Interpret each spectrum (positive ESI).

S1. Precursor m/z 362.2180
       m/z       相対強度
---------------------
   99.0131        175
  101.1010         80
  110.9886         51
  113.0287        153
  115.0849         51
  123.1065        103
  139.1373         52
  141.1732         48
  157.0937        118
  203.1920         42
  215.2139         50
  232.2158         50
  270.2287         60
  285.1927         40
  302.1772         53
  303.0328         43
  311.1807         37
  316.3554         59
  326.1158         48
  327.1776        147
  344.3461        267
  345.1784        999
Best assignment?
Composition C17H32NO7+; not identified further. A better scan would help confirm this. RT 5.0 min.

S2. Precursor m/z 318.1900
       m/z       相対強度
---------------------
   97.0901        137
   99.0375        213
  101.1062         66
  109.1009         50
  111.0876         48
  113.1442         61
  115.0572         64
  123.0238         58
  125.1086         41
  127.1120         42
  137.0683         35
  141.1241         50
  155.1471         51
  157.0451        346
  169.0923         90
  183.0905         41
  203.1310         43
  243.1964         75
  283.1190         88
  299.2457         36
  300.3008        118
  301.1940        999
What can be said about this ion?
Composition C15H28NO6+; not identified further. A better scan would help confirm this. Some main peaks are unassigned, so the spectrum may be mixed. RT 5.0 min.

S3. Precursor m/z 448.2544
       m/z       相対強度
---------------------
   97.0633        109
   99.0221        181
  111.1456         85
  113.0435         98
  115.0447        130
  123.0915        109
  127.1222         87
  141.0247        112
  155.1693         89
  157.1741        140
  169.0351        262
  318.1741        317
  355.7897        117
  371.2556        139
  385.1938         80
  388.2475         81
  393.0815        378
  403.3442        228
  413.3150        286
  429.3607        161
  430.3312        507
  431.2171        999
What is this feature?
Fragments with one fitting formula: 123.0915 C7H11N2+. RT 5.1 min.

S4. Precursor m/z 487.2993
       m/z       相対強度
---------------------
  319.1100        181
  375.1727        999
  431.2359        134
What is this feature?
Mass differences fit C4H8 to 431.2359. [M+H]+ of C29H43O4P; best candidate, uncertain: CC(C)(C)c1cc2c(c(C(C)(C)C)c1)OP(=O)(O)Oc1c(cc(C(C)(C)C)cc1C(C)(C)C)C2. Likely class: Organic phosphoric acids and derivatives. RT 5.1 min.
Ranked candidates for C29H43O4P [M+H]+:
- CC(C)(C)c1cc2c(c(C(C)(C)C)c1)OP(=O)(O)Oc1c(cc(C(C)(C)C)cc1C(C)(C)C)C2, p=0.52
- CC(C)(C)c1ccc2c(C(C)(C)C)c1Cc1c(C(C)(C)C)ccc(c1C(C)(C)C)OP(=O)(O)O2, p=0.04
- COP1(=O)Oc2c(cc(C(C)(C)C)cc2C(C)(C)C)-c2cc(C(C)(C)C)cc(C(C)(C)C)c2O1, p=0.04
- CC(C)(C)c1cc2c(c(C(C)(C)C)c1)Cc1c(cc(C(C)(C)C)cc1C(C)(C)C)OP(=O)(O)O2, p=0.04
- not listed, p=0.36

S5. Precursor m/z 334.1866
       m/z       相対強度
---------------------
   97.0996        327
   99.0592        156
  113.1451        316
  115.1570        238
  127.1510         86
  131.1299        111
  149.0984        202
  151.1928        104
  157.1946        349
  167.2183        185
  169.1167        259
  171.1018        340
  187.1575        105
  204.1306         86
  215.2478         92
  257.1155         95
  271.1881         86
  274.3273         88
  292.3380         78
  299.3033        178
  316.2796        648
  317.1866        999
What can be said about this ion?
Composition C15H28NO7+; not identified further. A better scan would help confirm this. Some main peaks are unassigned, so the spectrum may be mixed. RT 5.2 min.

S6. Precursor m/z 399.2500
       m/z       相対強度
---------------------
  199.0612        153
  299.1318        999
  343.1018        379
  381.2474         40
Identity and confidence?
Composition C18H40O7P+; not identified further. A better scan would help confirm this. Some main peaks are unassigned, so the spectrum may be mixed. RT 5.3 min.

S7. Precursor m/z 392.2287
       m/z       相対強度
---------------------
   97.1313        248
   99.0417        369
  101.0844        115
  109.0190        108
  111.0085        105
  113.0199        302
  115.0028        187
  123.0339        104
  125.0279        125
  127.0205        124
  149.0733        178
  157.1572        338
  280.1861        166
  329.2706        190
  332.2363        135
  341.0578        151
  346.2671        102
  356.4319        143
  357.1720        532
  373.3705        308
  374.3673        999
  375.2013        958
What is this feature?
Mass differences fit NH3 to 375.2013. Ion formula probably C18H34NO8+. A better scan would help confirm this. Some main peaks are unassigned, so the spectrum may be mixed. RT 5.3 min.

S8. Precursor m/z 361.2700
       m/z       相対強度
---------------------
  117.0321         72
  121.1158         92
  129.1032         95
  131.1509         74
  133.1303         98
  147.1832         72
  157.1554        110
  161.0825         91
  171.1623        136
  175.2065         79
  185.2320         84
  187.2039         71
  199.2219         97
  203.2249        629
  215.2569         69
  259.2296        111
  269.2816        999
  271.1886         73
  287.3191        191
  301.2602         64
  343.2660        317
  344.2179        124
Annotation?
Fragments with one fitting formula: 161.0825 C8H9N4+, 129.1032 C6H13N2O+. RT 5.4 min.

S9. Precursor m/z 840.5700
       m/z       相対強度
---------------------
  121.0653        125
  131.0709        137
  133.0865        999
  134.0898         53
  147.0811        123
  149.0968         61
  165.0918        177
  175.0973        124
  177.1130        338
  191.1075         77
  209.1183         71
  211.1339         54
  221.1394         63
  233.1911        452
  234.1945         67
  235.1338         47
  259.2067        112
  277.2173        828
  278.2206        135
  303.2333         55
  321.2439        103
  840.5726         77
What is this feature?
Ion C42H82NO15+, likely [M+NH4]+ of C42H78O15; structure open. RT 5.4 min.
Ranked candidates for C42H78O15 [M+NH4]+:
- Triton X-100.14, CC(C)(C)CC(C)(C)c1ccc(OCCOCCOCCOCCOCCOCCOCCOCCOCCOCCOCCOCCOCCOCCO)cc1, p=0.45
- CCCCCCCCc1ccc(OCCOCCOCCOCCOCCOCCOCCOCCOCCOCCOCCOCCOCCOCCO)cc1, p=0.15
- not listed, p=0.40

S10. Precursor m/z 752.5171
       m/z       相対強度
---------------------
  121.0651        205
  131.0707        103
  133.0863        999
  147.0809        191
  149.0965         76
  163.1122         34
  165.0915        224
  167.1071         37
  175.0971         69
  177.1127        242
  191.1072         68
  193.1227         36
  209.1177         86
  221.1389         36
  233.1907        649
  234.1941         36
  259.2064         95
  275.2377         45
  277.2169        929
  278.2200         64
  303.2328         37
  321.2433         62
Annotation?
Tentatively CC(C)(C)CC(C)(C)c1ccc(OCCOCCOCCOCCOCCOCCOCCOCCOCCOCCOCCOCCO)cc1 or a related isomer (C38H70O13, [M+NH4]+). RT 5.5 min.
Ranked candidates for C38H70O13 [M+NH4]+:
- CC(C)(C)CC(C)(C)c1ccc(OCCOCCOCCOCCOCCOCCOCCOCCOCCOCCOCCOCCO)cc1, p=0.42
- CCCCCCCCc1ccc(OCCOCCOCCOCCOCCOCCOCCOCCOCCOCCOCCOCCO)cc1, p=0.17
- not listed, p=0.41

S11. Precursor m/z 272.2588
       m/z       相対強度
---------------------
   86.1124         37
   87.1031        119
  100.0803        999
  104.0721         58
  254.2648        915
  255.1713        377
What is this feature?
Composition C16H34NO2+; not identified further. RT 5.5 min.

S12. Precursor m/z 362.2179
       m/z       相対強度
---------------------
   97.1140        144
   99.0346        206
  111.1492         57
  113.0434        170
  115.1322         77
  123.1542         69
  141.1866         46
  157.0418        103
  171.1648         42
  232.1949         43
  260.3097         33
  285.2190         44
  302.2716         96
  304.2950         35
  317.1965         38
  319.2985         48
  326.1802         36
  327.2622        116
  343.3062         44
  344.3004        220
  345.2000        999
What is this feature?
Composition C17H32NO7+; not identified further. A better scan would help confirm this. Some main peaks are unassigned, so the spectrum may be mixed. RT 5.6 min.

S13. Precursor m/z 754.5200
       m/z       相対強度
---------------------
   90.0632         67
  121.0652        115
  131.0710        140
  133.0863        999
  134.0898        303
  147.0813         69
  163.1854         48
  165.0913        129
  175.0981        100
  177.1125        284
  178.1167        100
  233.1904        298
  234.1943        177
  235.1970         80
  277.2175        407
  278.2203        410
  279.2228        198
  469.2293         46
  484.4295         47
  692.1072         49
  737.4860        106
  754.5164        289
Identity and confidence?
Ion formula probably C38H74NO13+. The selected precursor is its M+2 isotope peak. RT 5.6 min.

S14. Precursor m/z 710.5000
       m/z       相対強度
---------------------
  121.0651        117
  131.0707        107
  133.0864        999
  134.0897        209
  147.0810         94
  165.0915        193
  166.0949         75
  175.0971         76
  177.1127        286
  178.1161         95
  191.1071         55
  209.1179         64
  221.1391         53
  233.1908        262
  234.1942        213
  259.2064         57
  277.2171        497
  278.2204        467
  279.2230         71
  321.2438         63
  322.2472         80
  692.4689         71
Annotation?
Fragments with one fitting formula: 133.0864 C6H13O3+, 131.0707 C6H11O3+, 121.0651 C8H9O+. Commonly read as 133.0864 (polyethylene glycol unit), though other structures fit. RT 5.6 min.

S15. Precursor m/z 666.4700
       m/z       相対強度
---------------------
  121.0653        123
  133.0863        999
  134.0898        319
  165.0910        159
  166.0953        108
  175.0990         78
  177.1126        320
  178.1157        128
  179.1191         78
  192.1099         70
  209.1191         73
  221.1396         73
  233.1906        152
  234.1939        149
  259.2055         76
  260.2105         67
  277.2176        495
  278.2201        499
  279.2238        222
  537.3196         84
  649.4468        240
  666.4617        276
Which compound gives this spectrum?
Ion C34H66NO11+, likely [M+NH4]+ of C34H62O11; structure open. The selected precursor is its M+2 isotope peak. RT 5.7 min.

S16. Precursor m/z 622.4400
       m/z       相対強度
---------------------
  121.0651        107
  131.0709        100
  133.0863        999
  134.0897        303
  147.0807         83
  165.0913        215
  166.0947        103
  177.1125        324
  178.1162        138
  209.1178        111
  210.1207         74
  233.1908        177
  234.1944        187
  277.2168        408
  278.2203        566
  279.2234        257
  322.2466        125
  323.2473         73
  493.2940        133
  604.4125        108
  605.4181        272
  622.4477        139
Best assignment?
Fragments with one fitting formula: 133.0863 C6H13O3+, 131.0709 C6H11O3+, 121.0651 C8H9O+. Commonly read as 133.0863 (polyethylene glycol unit), though other structures fit. RT 5.8 min.

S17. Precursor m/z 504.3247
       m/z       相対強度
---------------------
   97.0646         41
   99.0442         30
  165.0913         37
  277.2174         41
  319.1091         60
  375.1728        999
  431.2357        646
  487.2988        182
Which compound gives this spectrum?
Mass differences fit NH3 to 487.2988. Ion formula probably C29H47NO4P+. RT 5.8 min.
Ranked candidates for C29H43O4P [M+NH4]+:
- CC(C)(C)c1cc2c(c(C(C)(C)C)c1)OP(=O)(O)Oc1c(cc(C(C)(C)C)cc1C(C)(C)C)C2, p=0.47
- not listed, p=0.53

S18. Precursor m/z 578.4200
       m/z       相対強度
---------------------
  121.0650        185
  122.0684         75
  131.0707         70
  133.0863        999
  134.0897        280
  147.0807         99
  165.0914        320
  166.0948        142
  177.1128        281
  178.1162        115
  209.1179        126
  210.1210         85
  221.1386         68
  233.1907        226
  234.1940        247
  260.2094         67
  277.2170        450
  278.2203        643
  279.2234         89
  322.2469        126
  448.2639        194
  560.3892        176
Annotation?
Fragments with one fitting formula: 133.0863 C6H13O3+, 131.0707 C6H11O3+, 121.0650 C8H9O+. Commonly read as 133.0863 (polyethylene glycol unit), though other structures fit. RT 5.9 min.

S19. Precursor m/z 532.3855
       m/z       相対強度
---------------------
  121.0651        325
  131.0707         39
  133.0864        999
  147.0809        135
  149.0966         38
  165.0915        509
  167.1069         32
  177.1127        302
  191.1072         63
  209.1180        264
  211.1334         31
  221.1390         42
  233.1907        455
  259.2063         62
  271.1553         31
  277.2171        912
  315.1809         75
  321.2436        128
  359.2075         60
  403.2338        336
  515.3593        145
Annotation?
Mass differences fit NH3 to 515.3593. Likely CC(C)(C)CC(C)(C)c1ccc(OCCOCCOCCOCCOCCOCCOCCO)cc1 (C28H50O8, [M+NH4]+). Likely class: Benzene and substituted derivatives. RT 5.9 min.
Ranked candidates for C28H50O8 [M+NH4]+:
- CC(C)(C)CC(C)(C)c1ccc(OCCOCCOCCOCCOCCOCCOCCO)cc1, p=0.73
- not listed, p=0.27

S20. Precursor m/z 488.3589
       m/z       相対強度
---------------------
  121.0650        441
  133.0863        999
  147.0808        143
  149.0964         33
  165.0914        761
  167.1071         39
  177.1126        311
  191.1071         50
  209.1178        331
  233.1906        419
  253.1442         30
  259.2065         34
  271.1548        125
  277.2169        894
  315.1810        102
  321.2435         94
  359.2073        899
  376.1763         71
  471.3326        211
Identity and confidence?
Mass differences fit NH3 to 471.3326. Likely CC(C)(C)CC(C)(C)c1ccc(OCCOCCOCCOCCOCCOCCO)cc1 (C26H46O7, [M+NH4]+). Likely class: Benzene and substituted derivatives. RT 6.0 min.
Ranked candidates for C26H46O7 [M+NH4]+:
- CC(C)(C)CC(C)(C)c1ccc(OCCOCCOCCOCCOCCOCCO)cc1, p=0.73
- not listed, p=0.27

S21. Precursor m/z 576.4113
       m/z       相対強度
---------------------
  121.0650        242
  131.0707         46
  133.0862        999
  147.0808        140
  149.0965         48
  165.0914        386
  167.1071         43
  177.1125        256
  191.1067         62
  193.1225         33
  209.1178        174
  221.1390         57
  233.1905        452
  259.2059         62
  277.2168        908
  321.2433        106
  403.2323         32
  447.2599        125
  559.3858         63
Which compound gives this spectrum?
[M+NH4]+ of C30H54O9; best candidate, uncertain: Anapoe-X-114, CC(C)(C)CC(C)(C)c1ccc(OCCOCCOCCOCCOCCOCCOCCOCCO)cc1. Likely class: Benzene and substituted derivatives. RT 6.0 min.
Ranked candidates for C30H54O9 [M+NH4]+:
- Anapoe-X-114, CC(C)(C)CC(C)(C)c1ccc(OCCOCCOCCOCCOCCOCCOCCOCCO)cc1, p=0.61
- not listed, p=0.39

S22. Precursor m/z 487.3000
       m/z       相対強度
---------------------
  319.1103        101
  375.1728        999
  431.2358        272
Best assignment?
Fragments: 431.2358 C25H36O4P+, 375.1728 C21H28O4P+. [M+H]+ of C29H43O4P; best candidate, uncertain: CC(C)(C)c1cc2c(c(C(C)(C)C)c1)OP(=O)(O)Oc1c(cc(C(C)(C)C)cc1C(C)(C)C)C2. Likely class: Organic phosphoric acids and derivatives. RT 6.1 min.
Ranked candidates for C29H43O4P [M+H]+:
- CC(C)(C)c1cc2c(c(C(C)(C)C)c1)OP(=O)(O)Oc1c(cc(C(C)(C)C)cc1C(C)(C)C)C2, p=0.52
- CC(C)(C)c1ccc2c(C(C)(C)C)c1Cc1c(C(C)(C)C)ccc(c1C(C)(C)C)OP(=O)(O)O2, p=0.04
- COP1(=O)Oc2c(cc(C(C)(C)C)cc2C(C)(C)C)-c2cc(C(C)(C)C)cc(C(C)(C)C)c2O1, p=0.04
- CC(C)(C)c1cc2c(c(C(C)(C)C)c1)Cc1c(cc(C(C)(C)C)cc1C(C)(C)C)OP(=O)(O)O2, p=0.04
- not listed, p=0.36

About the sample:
Organism: Homo sapiens
Acquired on: LTQ Velos ETD
Preparation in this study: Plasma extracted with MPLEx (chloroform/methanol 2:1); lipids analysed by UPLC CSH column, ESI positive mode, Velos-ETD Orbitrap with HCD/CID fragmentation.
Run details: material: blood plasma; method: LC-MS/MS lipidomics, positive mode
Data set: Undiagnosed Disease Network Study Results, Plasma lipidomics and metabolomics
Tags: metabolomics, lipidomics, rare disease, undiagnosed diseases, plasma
